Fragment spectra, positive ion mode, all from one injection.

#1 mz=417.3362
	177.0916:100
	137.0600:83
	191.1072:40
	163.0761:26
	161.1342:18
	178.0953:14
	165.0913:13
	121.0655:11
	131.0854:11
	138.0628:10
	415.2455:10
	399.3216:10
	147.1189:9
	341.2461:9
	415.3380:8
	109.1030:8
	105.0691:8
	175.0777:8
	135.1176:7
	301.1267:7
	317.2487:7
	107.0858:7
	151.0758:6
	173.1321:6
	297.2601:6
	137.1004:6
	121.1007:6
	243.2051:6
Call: Ion formula C27H45O3+; adduct and structure open. This scan alone may not settle the call. Elutes at 488 s.
Ranked candidates for C27H44O3 [M+H]+: Calcitriol, C=C1C(=CC=C2CCCC3(C)C2CCC3C(C)CCCC(C)(C)O)CC(O)CC1O: 0.07; Secalciferol, C=C1CCC(O)CC1=CC=C1CCCC2(C)C1CCC2C(C)CCC(O)C(C)(C)O: 0.03; none of these: 0.90

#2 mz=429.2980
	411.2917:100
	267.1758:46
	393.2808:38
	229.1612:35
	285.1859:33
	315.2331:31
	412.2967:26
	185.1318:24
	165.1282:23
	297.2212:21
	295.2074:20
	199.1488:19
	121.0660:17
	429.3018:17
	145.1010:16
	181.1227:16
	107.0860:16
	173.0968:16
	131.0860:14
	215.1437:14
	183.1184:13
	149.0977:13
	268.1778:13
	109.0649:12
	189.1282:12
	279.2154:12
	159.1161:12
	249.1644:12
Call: Ion formula C27H41O4+; adduct and structure open. This scan alone may not settle the call. Elutes at 489 s.

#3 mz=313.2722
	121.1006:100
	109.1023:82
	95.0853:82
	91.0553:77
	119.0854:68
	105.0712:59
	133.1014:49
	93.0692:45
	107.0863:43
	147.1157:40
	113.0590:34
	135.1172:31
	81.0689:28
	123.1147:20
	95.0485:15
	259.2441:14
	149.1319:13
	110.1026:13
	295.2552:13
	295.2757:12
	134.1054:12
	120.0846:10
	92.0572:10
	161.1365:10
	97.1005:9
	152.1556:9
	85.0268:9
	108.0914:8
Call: Ion C19H37O3+, likely [M+H]+ of C19H36O3; structure open. This scan alone may not settle the call. Elutes at 490 s.

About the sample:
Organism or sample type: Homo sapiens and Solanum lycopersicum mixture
Mass spectrometer: maXis
Serum percent: 0
Material: mixture of human serum (NIST SRM 1950), human fecal extracts and tomato seedling extract
Extract: 70/30 methanol/water, SPE Oasis HLB
Study: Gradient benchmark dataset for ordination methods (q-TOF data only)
